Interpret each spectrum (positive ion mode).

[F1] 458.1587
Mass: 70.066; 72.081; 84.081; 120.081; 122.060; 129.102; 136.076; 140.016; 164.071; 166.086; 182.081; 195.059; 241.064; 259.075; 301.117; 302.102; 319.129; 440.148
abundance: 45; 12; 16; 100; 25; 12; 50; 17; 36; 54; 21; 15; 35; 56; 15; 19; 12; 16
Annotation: Ion C19H28N3O8S+, likely [M+H]+ of C19H27N3O8S; structure open. Estimated probability 0.78. CE 27.5.
Peak formulas, by exact mass: 440.148 C19H26N3O7S+; 319.129 C16H19N2O5+; 301.117 C16H17N2O4+; 195.059 C9H11N2OS+; 182.081 C9H12NO3+; 166.086 C9H12NO2+; 164.071 C9H10NO2+; 140.016 C6H6NOS+; 136.076 C8H10NO+; 129.102 C6H13N2O+; 122.060 C7H8NO+; 120.081 C8H10N+; 84.081 C5H10N+; 72.081 C4H10N+; 70.066 C4H8N+

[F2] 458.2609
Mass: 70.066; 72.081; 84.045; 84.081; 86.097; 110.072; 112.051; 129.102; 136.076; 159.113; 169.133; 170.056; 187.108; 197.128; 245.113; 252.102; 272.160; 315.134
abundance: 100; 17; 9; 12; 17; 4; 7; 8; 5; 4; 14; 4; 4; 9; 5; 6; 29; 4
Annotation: Low-mass fragments fit 86.097 C5H12N+, 84.081 C5H10N+, 84.045 C4H6NO+, 72.081 C4H10N+, 70.066 C4H8N+. No formula scored well. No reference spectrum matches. CE 27.5.

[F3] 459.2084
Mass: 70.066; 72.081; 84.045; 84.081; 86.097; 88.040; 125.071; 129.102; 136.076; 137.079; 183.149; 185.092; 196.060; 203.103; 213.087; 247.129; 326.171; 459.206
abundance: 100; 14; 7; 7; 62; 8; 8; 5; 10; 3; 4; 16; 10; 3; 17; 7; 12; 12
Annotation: Ion C19H31N4O9+, likely [M+H]+ of C19H30N4O9; structure open. Estimated probability 0.74. CE 27.5.
Peak formulas, by exact mass: 459.206 C19H31N4O9+ precursor; 326.171 C15H24N3O5+; 247.129 C10H19N2O5+; 213.087 C9H13N2O4+; 196.060 C9H10NO4+; 185.092 C8H13N2O3+; 183.149 C10H19N2O+; 136.076 C8H10NO+; 129.102 C6H13N2O+; 125.071 C6H9N2O+; 88.040 C3H6NO2+; 86.097 C5H12N+; 84.081 C5H10N+; 84.045 C4H6NO+; 72.081 C4H10N+; 70.066 C4H8N+

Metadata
Source given for the study: Carica papaya
Instrument: Q Exactive
Data set: Reference metabolome of Carica papaya, several tissues, redundant spectra removed
